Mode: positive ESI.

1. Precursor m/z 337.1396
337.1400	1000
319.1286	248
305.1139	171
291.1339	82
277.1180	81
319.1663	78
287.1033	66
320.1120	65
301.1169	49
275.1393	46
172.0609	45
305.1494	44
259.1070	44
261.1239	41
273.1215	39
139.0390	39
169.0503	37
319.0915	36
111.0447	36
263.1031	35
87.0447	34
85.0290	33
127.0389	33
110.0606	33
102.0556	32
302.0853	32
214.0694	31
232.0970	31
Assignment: Tentative composition C16H21N2O6+. RT 161 s.
Annotated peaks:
- 337.1400 precursor
- 305.1139 C15H17N2O5+
- 287.1033 C15H15N2O4+
- 275.1393 C15H19N2O3+
- 273.1215 C12H19NO6+•
- 263.1031 C13H15N2O4+
- 261.1239 C14H17N2O3+
- 232.0970 C13H14NO3+
- 172.0609 C7H10NO4+
- 169.0503 C8H9O4+
- 139.0390 C7H7O3+
- 127.0389 C6H7O3+
- 111.0447 C6H7O2+
- 110.0606 C6H8NO+
- 102.0556 C4H8NO2+
- 87.0447 C4H7O2+
- 85.0290 C4H5O2+

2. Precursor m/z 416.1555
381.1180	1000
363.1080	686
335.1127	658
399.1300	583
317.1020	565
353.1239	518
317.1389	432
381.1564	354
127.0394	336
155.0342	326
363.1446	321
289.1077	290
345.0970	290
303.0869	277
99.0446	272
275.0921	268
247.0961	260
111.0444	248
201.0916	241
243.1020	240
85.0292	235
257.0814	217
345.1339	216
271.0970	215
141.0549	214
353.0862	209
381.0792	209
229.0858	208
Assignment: Likely formula C18H22O10 ([M+NH4]+, ion C18H26NO10+). RT 168 s.
Annotated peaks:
- 399.1300 C18H23O10+
- 363.1080 C18H19O8+
- 353.1239 C17H21O8+
- 335.1127 C17H19O7+
- 303.0869 C16H15O6+
- 289.1077 C16H17O5+
- 275.0921 C15H15O5+
- 271.0970 C16H15O4+
- 257.0814 C15H13O4+
- 243.1020 C15H15O3+
- 201.0916 C13H13O2+
- 155.0342 C7H7O4+
- 141.0549 C7H9O3+
- 127.0394 C6H7O3+
- 111.0444 C6H7O2+
- 99.0446 C5H7O2+
- 85.0292 C4H5O2+

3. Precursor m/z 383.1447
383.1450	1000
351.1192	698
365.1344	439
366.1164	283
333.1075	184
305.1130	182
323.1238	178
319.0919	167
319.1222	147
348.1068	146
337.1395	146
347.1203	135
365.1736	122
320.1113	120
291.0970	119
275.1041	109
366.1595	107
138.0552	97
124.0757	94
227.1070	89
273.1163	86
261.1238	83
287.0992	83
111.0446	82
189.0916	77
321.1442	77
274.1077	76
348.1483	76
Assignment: Likely formula C17H22N2O8 ([M+H]+, ion C17H23N2O8+). RT 164 s.

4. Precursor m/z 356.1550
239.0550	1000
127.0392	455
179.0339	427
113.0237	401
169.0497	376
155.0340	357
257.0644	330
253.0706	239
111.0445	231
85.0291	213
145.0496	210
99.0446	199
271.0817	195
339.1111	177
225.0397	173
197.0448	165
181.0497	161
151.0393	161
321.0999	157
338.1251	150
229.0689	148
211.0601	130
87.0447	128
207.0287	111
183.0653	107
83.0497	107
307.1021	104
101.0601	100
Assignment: Likely formula C13H22O10 ([M+NH4]+, ion C13H26NO10+). RT 164 s.
Annotated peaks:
- 271.0817 C12H15O7+
- 239.0550 C11H11O6+
- 225.0397 C10H9O6+
- 211.0601 C10H11O5+
- 183.0653 C9H11O4+
- 181.0497 C9H9O4+
- 179.0339 C9H7O4+
- 169.0497 C8H9O4+
- 155.0340 C7H7O4+
- 151.0393 C8H7O3+
- 145.0496 C6H9O4+
- 127.0392 C6H7O3+
- 113.0237 C5H5O3+
- 111.0445 C6H7O2+
- 101.0601 C5H9O2+
- 99.0446 C5H7O2+
- 87.0447 C4H7O2+
- 85.0291 C4H5O2+
- 83.0497 C5H7O+

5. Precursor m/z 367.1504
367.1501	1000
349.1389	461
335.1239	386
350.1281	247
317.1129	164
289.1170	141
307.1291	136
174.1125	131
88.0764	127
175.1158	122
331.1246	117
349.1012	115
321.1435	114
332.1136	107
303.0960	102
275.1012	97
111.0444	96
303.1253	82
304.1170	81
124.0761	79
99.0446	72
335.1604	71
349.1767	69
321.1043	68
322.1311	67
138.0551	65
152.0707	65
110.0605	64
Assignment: The ion is C17H23N2O7+. RT 166 s.

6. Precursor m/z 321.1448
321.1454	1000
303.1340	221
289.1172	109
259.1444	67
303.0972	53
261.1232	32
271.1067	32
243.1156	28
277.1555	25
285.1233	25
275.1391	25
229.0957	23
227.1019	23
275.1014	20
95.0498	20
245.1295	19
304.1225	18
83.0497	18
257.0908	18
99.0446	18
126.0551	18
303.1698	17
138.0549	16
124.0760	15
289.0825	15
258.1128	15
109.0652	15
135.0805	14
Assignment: The ion is C16H21N2O5+. RT 163 s.

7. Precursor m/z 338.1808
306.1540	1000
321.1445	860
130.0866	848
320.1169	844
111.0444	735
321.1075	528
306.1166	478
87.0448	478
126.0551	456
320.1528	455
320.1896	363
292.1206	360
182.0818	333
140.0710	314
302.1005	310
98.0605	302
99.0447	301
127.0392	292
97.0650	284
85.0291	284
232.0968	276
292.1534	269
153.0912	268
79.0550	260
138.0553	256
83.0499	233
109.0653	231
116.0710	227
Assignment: Tentative composition C14H28NO8+. The call may need more than this one scan. RT 167 s.
Annotated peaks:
- 182.0818 C9H12NO3+
- 153.0912 C9H13O2+
- 140.0710 C7H10NO2+
- 138.0553 C7H8NO2+
- 130.0866 C6H12NO2+
- 127.0392 C6H7O3+
- 126.0551 C6H8NO2+
- 116.0710 C5H10NO2+
- 111.0444 C6H7O2+
- 109.0653 C7H9O+
- 99.0447 C5H7O2+
- 98.0605 C5H8NO+
- 97.0650 C6H9O+
- 87.0448 C4H7O2+
- 85.0291 C4H5O2+
- 83.0499 C5H7O+
- 79.0550 C6H7+

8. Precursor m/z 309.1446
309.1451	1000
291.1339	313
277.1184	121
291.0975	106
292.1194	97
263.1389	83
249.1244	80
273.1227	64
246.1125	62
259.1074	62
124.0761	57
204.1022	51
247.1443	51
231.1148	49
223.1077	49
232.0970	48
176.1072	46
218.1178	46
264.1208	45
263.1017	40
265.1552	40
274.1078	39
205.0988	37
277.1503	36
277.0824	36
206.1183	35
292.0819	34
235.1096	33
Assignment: The ion is C15H21N2O5+. RT 160 s.
Annotated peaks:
- 309.1451 precursor
- 292.1194 C15H18NO5+
- 277.1184 C14H17N2O4+
- 274.1078 C15H16NO4+
- 265.1552 C14H21N2O3+
- 249.1244 C13H17N2O3+
- 247.1443 C14H19N2O2+
- 246.1125 C14H16NO3+
- 235.1096 C12H15N2O3+
- 232.0970 C13H14NO3+
- 223.1077 C11H15N2O3+
- 218.1178 C13H16NO2+
- 206.1183 C12H16NO2+
- 205.0988 C11H13N2O2+
- 204.1022 C12H14NO2+
- 176.1072 C11H14NO+
- 124.0761 C7H10NO+

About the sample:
Source given for the study: environmental samples
Mass spectrometer: Q Exactive
Preparation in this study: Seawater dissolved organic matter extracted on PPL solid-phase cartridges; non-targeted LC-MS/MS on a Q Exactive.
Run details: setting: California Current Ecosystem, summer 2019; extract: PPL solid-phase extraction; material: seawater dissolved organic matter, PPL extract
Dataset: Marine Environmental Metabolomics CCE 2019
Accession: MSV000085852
